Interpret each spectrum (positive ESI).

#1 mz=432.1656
- over 25%: 165.0552 [C9H9O3+], 317.1018 [C17H17O6+]
- 5 to 25%: 123.0444 [C7H7O2+], 147.0443 [C9H7O2+], 166.0592, 207.0654 [C11H11O4+], 318.1053
- up to 5%: 153.0548 [C8H9O3+], 195.0662
Annotation: Tentative composition C22H26NO8+. Estimated probability 0.81. RT 3.2 min.

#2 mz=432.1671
- over 25%: 165.0556 [C9H9O3+], 317.1027 [C17H17O6+]
- 5 to 25%: 123.0447 [C7H7O2+], 147.0436 [C9H7O2+], 166.0583, 203.1031, 207.0666 [C11H11O4+], 318.1072
- up to 5%: 177.0582, 429.2020
Annotation: Tentative composition C22H26NO8+. Estimated probability 0.81. RT 2.3 min.

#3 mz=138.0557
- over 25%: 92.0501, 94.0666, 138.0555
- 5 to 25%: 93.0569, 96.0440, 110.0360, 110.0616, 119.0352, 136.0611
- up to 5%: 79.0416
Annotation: Ion formula C7H8NO2+; adduct and structure open. A better scan would help confirm this. RT 0.3 min.

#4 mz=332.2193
- over 25%: 149.0609 [C9H9O2+], 163.0402 [C9H7O3+]
- 5 to 25%: 86.0972 [C5H12N+], 105.0340 [C7H5O+], 150.0636, 185.1653 [C10H21N2O+]
- up to 5%: 145.0277, 165.0554 [C9H9O3+], 171.0670, 298.1266
Annotation: Ion C15H30N3O5+, likely [M+H]+ of C15H29N3O5; structure open. Estimated probability 0.73. RT 0.9 min.

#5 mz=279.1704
- over 25%: 86.0997, 120.0818 [C8H10N+]
- 5 to 25%: 69.0719, 84.0445 [C4H6NO+], 103.0545 [C8H7+], 121.0863, 131.0507, 166.0848, 221.0374
Annotation: Tentatively H-Phe-Leu-OH, CC(C)CC(NC(=O)C(N)Cc1ccccc1)C(=O)O or a related isomer (C15H22N2O3, [M+H]+). Estimated probability 0.54. RT 3.3 min.

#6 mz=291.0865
- over 25%: 123.0450 [C7H7O2+], 139.0396 [C7H7O3+]
- 5 to 25%: 147.0450 [C9H7O2+], 149.0219, 158.0812, 161.0597 [C10H9O2+], 165.0565, 200.1284, 207.0647, 215.0703 [C13H11O3+]
Annotation: Likely epicatechin, Oc1cc(O)c2c(c1)OC(c1ccc(O)c(O)c1)C(O)C2 or a close isomer (C15H14O6, [M+H]+). Class: Flavonoids. Estimated probability 0.82. RT 3.1 min.
Structure candidates for C15H14O6 [M+H]+, most likely first: 0.40 epicatechin, Oc1cc(O)c2c(c1)OC(c1ccc(O)c(O)c1)C(O)C2; 0.60 something else

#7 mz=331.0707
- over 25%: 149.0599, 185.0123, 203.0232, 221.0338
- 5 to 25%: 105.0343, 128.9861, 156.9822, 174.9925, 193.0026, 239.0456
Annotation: Reads as calcium adduct ion (CaC12H19O8+). Estimated probability 0.59. RT 1.5 min.

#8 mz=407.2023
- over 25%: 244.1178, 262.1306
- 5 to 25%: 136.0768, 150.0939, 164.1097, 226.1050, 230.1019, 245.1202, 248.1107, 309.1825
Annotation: Ion C17H31N2O9+, likely [M+H]+ of C17H30N2O9; structure open. RT 1.1 min.

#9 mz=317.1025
- over 25%: 105.0351, 149.0599 [C9H9O2+]
- 5 to 25%: 102.0934, 123.0450 [C7H7O2+], 123.1169, 147.0432, 150.0625, 159.1127, 165.0540
- up to 5%: 161.0620
Annotation: Tentative composition C17H17O6+. The call may need more than this one scan. Estimated probability 0.73. RT 2.7 min.

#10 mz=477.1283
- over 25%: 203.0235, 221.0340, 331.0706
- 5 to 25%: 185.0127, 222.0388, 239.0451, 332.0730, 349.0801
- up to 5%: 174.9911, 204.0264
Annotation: Reads as metal adduct ion. A better scan would help confirm this. Estimated probability 0.72. RT 1.5 min.

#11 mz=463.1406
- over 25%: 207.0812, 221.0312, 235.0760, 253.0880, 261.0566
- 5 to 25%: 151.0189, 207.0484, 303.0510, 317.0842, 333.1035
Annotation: Mass differences fit C6H10O4 to 317.0842. RT 1.6 min.

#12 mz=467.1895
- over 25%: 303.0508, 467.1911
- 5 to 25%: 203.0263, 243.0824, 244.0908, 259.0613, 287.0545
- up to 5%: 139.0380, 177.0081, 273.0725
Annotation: No annotation. RT 1.9 min.

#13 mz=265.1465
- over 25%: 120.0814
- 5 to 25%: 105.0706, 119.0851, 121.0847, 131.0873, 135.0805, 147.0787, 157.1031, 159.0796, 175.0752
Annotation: Fragments with one fitting formula: 120.0814 C8H10N+, 105.0706 C8H9+. RT 1.6 min.

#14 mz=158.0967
- over 25%: 143.0742 [C10H9N+•]
- 5 to 25%: 84.0158, 93.0230, 115.0557, 116.0630, 117.0592, 130.0642, 142.0633, 144.0797, 158.0966 [C11H12N+ (precursor)]
Annotation: Ion C11H12N+, likely [M+H]+ of C11H11N; structure open. A better scan would help confirm this. Estimated probability 0.80. RT 2.0 min.
Structure candidates for C11H11N [M+H]+, most likely first: 0.11 4-ethylquinoline, CCc1ccnc2ccccc12; 0.89 something else

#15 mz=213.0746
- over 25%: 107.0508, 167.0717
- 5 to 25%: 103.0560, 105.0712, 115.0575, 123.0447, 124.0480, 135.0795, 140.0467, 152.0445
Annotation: Tentative composition C8H14NaO5+. Another ion of the same compound would help confirm this. RT 3.4 min.

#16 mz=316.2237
- over 25%: 86.0978, 105.0346 [C7H5O+], 149.0603 [C9H9O2+], 157.1340 [C8H17N2O+]
- 5 to 25%: 123.0449 [C7H7O2+], 128.0717 [C6H10NO2+], 144.1023 [C7H14NO2+], 150.0618, 165.0553 [C9H9O3+], 188.0720
Annotation: Ion C15H30N3O4+, likely [M+H]+ of C15H29N3O4; structure open. A better scan would help confirm this. Estimated probability 0.91. RT 3.5 min.
Structure candidates for C15H29N3O4 [M+H]+, most likely first: 0.07 Ala-Ile-Ile, CCC(C)C(NC(=O)C(NC(=O)C(C)N)C(C)CC)C(=O)O; 0.05 Ala-Ile-Leu, CCC(C)C(NC(=O)C(C)N)C(=O)NC(CC(C)C)C(=O)O; 0.04 Ala-Leu-Ile, CCC(C)C(NC(=O)C(CC(C)C)NC(=O)C(C)N)C(=O)O; 0.03 Ala-Leu-Leu, CC(C)CC(NC(=O)C(CC(C)C)NC(=O)C(C)N)C(=O)O; 0.81 something else

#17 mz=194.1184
- over 25%: 103.0550 [C8H7+], 120.0815 [C8H10N+]
- 5 to 25%: 121.0860, 135.0451 [C8H7O2+], 138.0667
- up to 5%: 91.0527, 93.0700, 105.0445, 107.0504 [C7H7O+], 153.0207
Annotation: [M+H]+ of C11H15NO2; best candidate, uncertain: Ethyl L-phenylalanate, CCOC(=O)C(N)Cc1ccccc1. Estimated probability 0.63. RT 3.1 min.
Structure candidates for C11H15NO2 [M+H]+, most likely first: 0.63 Ethyl L-phenylalanate, CCOC(=O)C(N)Cc1ccccc1; 0.37 something else

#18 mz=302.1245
- over 25%: 144.1026 [C7H14NO2+], 156.1037, 214.1081 [C10H16NO4+], 242.1038 [C11H16NO5+], 270.1338, 284.1137 [C13H18NO6+], 288.1438
- 5 to 25%: 154.0881, 228.0871 [C10H14NO5+], 238.1087 [C12H16NO4+]
Annotation: Tentative composition C13H20NO7+. Estimated probability 0.70. RT 0.5 min.

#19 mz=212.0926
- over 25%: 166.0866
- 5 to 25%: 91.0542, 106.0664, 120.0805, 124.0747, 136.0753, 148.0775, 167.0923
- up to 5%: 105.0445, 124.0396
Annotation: Mass differences fit CH2O2 to 166.0866, CH2O2 + H2O to 148.0775. Ranked ion formulas (unconfirmed): C10H14NO4+ (score 0.86, explains 43%). If right, neutral C10H13NO4, [M+H]+. If C10H14NO4+: fragments: 166.0866 C9H12NO2+, 136.0753 C8H10NO+, 124.0396 C6H6NO2+, 120.0805 C8H10N+, 106.0664 C7H8N+, 91.0542 C7H7+. RT 1.3 min.

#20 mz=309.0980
- over 25%: 147.0447 [C9H7O2+]
- 5 to 25%: 119.0487 [C8H7O+], 148.0475
- up to 5%: 120.0500, 131.0030
Annotation: Tentative composition C15H17O7+. A better scan would help confirm this. Estimated probability 0.76. RT 2.5 min.

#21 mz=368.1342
- over 25%: 120.0806 [C8H10N+], 130.0650 [C9H8N+], 198.0922 [C13H12NO+], 272.1270 [C13H20O6+•], 278.1035 [C14H16NO5+], 296.1143 [C14H18NO6+], 334.1300, 352.1382
- 5 to 25%: 144.0816 [C10H10N+], 162.0911 [C10H12NO+]
Annotation: Tentative composition C17H22NO8+. Estimated probability 0.57. RT 3.3 min.

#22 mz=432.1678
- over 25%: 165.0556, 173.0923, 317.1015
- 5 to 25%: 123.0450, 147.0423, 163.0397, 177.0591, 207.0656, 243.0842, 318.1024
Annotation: Fragments with one fitting formula: 173.0923 C7H13N2O3+, 123.0450 C7H7O2+. RT 1.9 min.

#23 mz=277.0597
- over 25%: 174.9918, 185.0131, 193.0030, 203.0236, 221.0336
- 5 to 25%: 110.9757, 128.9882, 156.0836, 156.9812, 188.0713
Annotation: Reads as metal adduct ion. Estimated probability 0.82. RT 1.5 min.

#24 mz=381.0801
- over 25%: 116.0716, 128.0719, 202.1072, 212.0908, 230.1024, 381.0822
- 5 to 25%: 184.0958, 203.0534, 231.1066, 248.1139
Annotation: Fragments with one fitting formula: 116.0716 C5H10NO2+. RT 0.3 min.

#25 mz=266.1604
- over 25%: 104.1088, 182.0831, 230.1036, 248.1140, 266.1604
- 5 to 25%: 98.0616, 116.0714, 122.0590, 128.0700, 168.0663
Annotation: Ion formula C11H24NO6+; adduct and structure open. A better scan would help confirm this. RT 0.3 min.

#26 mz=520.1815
- over 25%: 191.0705 [C11H11O3+], 230.1026 [C10H16NO5+], 350.1262, 368.1346 [C17H22NO8+], 502.1702 [C25H28NO10+], 520.1808 [C25H30NO11+ (precursor)]
- 5 to 25%: 123.0449 [C7H7O2+], 165.0548 [C9H9O3+], 343.1169, 369.1369
Annotation: Ion C25H30NO11+, likely [M+H]+ of C25H29NO11; structure open. Estimated probability 0.90. RT 3.0 min.

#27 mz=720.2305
- over 25%: 153.0552 [C8H9O3+], 163.0396 [C9H7O3+], 315.0873 [C17H15O6+]
- 5 to 25%: 139.0386 [C7H7O3+], 287.0909, 291.0847, 297.0756 [C17H13O5+], 301.0729 [C16H13O6+], 316.0909, 605.1686 [C32H29O12+]
Annotation: Tentative composition C37H38NO14+. Estimated probability 0.74. RT 1.7 min.

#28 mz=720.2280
- over 25%: 153.0546 [C8H9O3+], 163.0394 [C9H7O3+], 301.0709 [C16H13O6+], 315.0866 [C17H15O6+], 435.1081 [C24H19O8+], 605.1653 [C32H29O12+]
- 5 to 25%: 297.0758 [C17H13O5+], 316.0906, 453.1177 [C24H21O9+], 606.1690
Annotation: Tentative composition C37H38NO14+. Estimated probability 0.74. RT 3.1 min.

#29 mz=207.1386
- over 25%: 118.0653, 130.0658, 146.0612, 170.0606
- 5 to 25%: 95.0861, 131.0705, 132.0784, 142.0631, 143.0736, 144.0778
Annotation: Fragments with one fitting formula: 95.0861 C7H11+. RT 3.2 min.

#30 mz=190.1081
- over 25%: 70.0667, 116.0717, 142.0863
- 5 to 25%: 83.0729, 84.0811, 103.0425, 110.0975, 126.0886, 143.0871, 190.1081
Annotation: Tentative composition C8H16NO4+. RT 0.3 min.

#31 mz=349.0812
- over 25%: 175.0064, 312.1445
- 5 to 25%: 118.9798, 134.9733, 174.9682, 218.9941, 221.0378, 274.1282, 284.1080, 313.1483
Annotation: No annotation. RT 1.6 min.

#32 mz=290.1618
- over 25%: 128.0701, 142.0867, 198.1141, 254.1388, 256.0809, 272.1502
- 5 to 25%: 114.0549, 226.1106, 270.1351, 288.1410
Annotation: Fragments with one fitting formula: 142.0867 C7H12NO2+, 114.0549 C5H8NO2+. RT 0.7 min.

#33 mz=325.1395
- over 25%: 191.0822 [C10H11N2O2+]
- 5 to 25%: 147.0926 [C9H11N2+], 173.0722 [C10H9N2O+], 175.0854, 192.0834, 307.1304 [C15H19N2O5+]
- up to 5%: 145.0768 [C9H9N2+], 208.0287, 215.1402, 233.0924
Annotation: [M+H]+ of C15H20N2O6, probably Quinoxalinedione + 2Methyl +, Cc1cc2[nH]c(=O)c(=O)n(CC(O)C(O)C(O)CO)c2cc1C. Estimated probability 0.78. RT 3.2 min.
Structure candidates for C15H20N2O6 [M+H]+, most likely first: 0.78 Quinoxalinedione + 2Methyl +, Cc1cc2[nH]c(=O)c(=O)n(CC(O)C(O)C(O)CO)c2cc1C; 0.05 Cc1cc2[nH]c(=O)c(=O)[nH]c2c(CC(O)C(O)C(O)CO)c1C; 0.17 something else

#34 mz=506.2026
- over 25%: 191.0717 [C11H11O3+], 216.1240 [C10H18NO4+], 336.1439 [C17H22NO6+], 488.1921 [C25H30NO9+], 489.1948, 506.2027 [C25H32NO10+ (precursor)]
- 5 to 25%: 198.1125 [C10H16NO3+], 262.1287 [C11H20NO6+], 303.0874 [C16H15O6+], 354.1556 [C17H24NO7+]
Annotation: Ion C25H32NO10+, likely [M+H]+ of C25H31NO10; structure open. Estimated probability 0.83. RT 3.0 min.

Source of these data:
Source given for the study: food fermentation metagenome
MS platform: maXis
Preparation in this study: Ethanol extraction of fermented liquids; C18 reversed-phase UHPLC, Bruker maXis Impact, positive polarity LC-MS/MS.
Study design: Untargeted LC-MS/MS metabolomics of commercial and homemade fermented beverages and related liquid foods (beer, wine, kombucha, spirits, kefir and others) from the Global FoodOmics project. Samples differ by product type and there is no experimental intervention.
Setting: beverage
Food ontology: cabernet sauvignon, red
Material: Wine_table_red
Extract: ethanol
Method: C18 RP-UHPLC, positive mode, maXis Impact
Study: GFOP - Food - Plate3 fermentedLQ
Repository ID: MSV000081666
